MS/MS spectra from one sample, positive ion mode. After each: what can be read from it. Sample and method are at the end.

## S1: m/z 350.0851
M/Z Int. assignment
84.0814 1 C5H10N+
86.0973 1 C5H12N+
90.9775 1
107.0867 1
120.0808 2 C8H10N+
135.0813 1 C9H11O+
153.0910 3 C9H13O2+
162.0576 1
170.0232 1
185.0423 7 C6H10NaO5+
188.0319 12 C8H7NNaO3+
285.1210 3
286.1270 1
350.0848 100 C14H17NNaO8+ precursor
C14H17NNaO8+; most likely C14H17NO8 as [M+Na]+. No structure assigned. A better scan would help confirm this. Observed at 100 s.
Chance of each structure for C14H17NO8 [M+Na]+: HBOA + O-Hex, O=C1Nc2ccccc2OC1OC1OC(CO)C(O)C(O)C1O: 31% | O=C1Oc2ccccc2NC1OC1OC(CO)C(O)C(O)C1O: 5% | none of these: 64%

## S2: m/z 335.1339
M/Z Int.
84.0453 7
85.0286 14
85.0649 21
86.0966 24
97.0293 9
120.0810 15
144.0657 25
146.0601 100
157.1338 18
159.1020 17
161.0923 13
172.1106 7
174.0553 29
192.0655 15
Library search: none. No formula scored well. Precursor loses C6H8O6 to 159.1020. Fragments with one fitting formula: 159.1020 C8H15O3+, 157.1338 C8H17N2O+, 144.0657 C6H10NO3+, 120.0810 C8H10N+, 97.0293 C5H5O2+, 86.0966 C5H12N+, 85.0286 C4H5O2+, 84.0453 C4H6NO+. Possible markers: 120.0810 (phenylalanine immonium), 86.0966 (leucine or isoleucine immonium). Observed at 102 s.

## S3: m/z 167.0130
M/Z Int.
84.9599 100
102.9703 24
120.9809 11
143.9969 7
Reads as inorganic or metal-containing ion. Observed at 104 s.

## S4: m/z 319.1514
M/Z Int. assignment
86.0966 15 C5H12N+
102.0914 14 C5H12NO+
146.0607 10 C9H8NO+
173.0925 12 C7H13N2O3+
182.0842 11 C12H10N2+•
187.1471 12
188.0714 15 C11H10NO2+
231.0767 10 C12H11N2O3+
259.1188 22 C13H15N4O2+
277.1294 100 C13H17N4O3+
278.1374 20 C13H18N4O3+•
302.1245 58 C14H16N5O3+
303.1276 14
319.1513 71 C14H19N6O3+ precursor
Tentative composition C14H19N6O3+. A better scan would help confirm this. Observed at 103 s.

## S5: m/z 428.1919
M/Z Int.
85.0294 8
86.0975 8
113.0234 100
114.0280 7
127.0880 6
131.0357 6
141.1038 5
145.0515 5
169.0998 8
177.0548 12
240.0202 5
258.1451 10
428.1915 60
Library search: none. No formula scored well. Fragments with one fitting formula: 113.0234 C5H5O3+, 86.0975 C5H12N+, 85.0294 C4H5O2+. Observed at 101 s.

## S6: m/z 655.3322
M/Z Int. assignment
112.1134 11
119.0492 14 C8H7O+
121.0299 10
129.1402 10
147.0460 12
155.1182 21 C8H15N2O+
251.0740 9
265.0857 62 C17H13O3+
266.0896 14
350.0915 11 C22H12N3O2+
464.2544 15 C27H34N3O4+
493.2808 17 C28H37N4O4+
494.2914 9 C30H40NO5+
655.3319 100 C34H47N4O9+ precursor
C34H47N4O9+; most likely C34H46N4O9 as [M+H]+. No structure assigned. Observed at 101 s.

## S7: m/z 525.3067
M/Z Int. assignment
136.0771 8
140.0700 7 C7H10NO2+
141.1022 62 C7H13N2O+
169.0975 80 C8H13N2O2+
169.1337 92 C9H17N2O+
170.1384 7
189.1265 23
197.1284 72 C10H17N2O2+
222.1263 9
240.1371 7
268.1672 6
286.1758 100 C13H24N3O4+
287.1815 16
357.2165 6 C21H29N2O3+
C29H41N4O5+; most likely C29H40N4O5 as [M+H]+. No structure assigned. A better scan would help confirm this. Observed at 101 s.
Chance of each structure for C29H40N4O5 [M+H]+: COc1cc(C=CC(=O)N(CCCNCCCCNCCCN)C(=O)C=Cc2ccc(O)cc2)ccc1O: 12% | COc1cc(C=CC(=O)N2CCCCNCCCNC(c3ccc(O)cc3)CC(=O)NCCC2)ccc1O (in silico): 6% | none of these: 82%

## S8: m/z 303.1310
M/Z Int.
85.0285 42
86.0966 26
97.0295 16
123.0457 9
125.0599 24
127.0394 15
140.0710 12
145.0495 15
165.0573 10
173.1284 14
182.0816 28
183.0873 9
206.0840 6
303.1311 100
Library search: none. No formula scored well. Fragments with one fitting formula: 140.0710 C7H10NO2+, 127.0394 C6H7O3+, 86.0966 C5H12N+, 85.0285 C4H5O2+. Possible markers: 86.0966 (leucine or isoleucine immonium). Observed at 102 s.

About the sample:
Species: Zea mays with Bacillus subtilis
Mass spectrometer: Q-Exactive
Preparation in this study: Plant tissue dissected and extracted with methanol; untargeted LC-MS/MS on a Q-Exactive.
Extract: methanol
Treatment: Bacillus subtilis inoculation
Material: corn plant tissue
Project: Corn-Bacillus Interaction V
Keywords: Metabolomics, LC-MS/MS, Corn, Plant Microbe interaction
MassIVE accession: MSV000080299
